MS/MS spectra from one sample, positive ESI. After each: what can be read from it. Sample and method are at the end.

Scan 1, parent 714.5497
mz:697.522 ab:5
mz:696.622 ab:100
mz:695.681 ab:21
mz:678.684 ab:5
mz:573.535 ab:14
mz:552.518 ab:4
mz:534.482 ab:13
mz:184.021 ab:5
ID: Tentative composition C40H76NO9+. A better scan would help confirm this. Much of the strong signal is not assigned to this ion. RT 17.7 min.

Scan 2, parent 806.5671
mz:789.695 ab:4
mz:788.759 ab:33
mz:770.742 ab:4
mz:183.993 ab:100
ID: Tentative composition C46H81NO8P+. A better scan would help confirm this. RT 17.7 min.

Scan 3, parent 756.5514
mz:738.690 ab:26
mz:737.708 ab:7
mz:184.028 ab:100 "C8H9O3P+•"
ID: Tentative composition C42H79NO8P+. A better scan would help confirm this. Estimated probability 0.72. RT 17.7 min.

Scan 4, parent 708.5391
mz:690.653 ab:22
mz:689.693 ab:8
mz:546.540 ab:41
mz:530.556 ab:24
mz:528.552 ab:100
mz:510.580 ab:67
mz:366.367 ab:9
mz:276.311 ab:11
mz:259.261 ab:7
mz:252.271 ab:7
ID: Ion formula C41H74NO8+; adduct and structure open. A better scan would help confirm this. RT 17.7 min.

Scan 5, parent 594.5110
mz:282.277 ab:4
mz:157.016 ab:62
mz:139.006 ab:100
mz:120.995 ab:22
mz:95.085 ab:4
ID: Likely inorganic or metal-containing ion. A better scan would help confirm this. Estimated probability 0.78. RT 17.6 min.

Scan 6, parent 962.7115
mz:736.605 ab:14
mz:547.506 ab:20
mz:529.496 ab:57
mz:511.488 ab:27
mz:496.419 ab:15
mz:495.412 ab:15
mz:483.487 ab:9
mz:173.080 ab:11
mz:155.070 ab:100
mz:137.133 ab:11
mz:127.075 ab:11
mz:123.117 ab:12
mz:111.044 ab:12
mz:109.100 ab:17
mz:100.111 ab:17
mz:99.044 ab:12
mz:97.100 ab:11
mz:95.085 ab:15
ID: Small ions: 155.070 C8H11O3+, 137.133 C10H17+, 123.117 C9H15+, 111.044 C6H7O2+, 109.100 C8H13+, 100.111 C6H14N+, 99.044 C5H7O2+, 97.100 C7H13+. RT 17.7 min.

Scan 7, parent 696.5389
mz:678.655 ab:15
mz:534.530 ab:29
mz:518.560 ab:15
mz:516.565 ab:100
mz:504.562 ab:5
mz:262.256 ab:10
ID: Likely inorganic or metal-containing ion. A better scan would help confirm this. Estimated probability 0.78. RT 17.6 min.

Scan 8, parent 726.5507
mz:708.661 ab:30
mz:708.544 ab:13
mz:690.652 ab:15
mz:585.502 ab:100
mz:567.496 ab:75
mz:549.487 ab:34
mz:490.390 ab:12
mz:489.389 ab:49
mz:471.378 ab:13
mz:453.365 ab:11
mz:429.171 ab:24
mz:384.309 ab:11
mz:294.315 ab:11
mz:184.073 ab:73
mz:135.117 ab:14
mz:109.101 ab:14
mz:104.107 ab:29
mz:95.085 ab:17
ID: Small ions: 135.117 C10H15+, 109.101 C8H13+, 104.107 C5H14NO+. RT 17.7 min.

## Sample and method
Source given for the study: soil microbial community
MS platform: LTQ Orbitrap Velos Pro
Preparation in this study: Soil extracted with MPLEx (chloroform/methanol/water); lipid layer analysed by reversed-phase LC-MS/MS (CSH C18, 34 min gradient) on an LTQ Orbitrap Velos Pro, positive mode, HCD and CID.
Treatment: dry soil, no rewetting
Material: arid grassland soil
Time: 0 min after wet-up
Method: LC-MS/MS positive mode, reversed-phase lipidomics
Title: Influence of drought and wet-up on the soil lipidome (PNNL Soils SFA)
